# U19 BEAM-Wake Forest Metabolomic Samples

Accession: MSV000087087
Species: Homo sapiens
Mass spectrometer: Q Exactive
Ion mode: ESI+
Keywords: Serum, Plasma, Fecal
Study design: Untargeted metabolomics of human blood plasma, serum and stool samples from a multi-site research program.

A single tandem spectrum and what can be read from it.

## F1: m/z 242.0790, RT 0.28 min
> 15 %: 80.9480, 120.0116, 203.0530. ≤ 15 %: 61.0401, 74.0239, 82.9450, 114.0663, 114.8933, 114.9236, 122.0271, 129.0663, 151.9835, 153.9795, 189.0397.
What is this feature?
Best ion formula, uncertain: C9H17KNO4+. This ion alone may not settle the call. Much of the strong signal is not assigned to this ion.
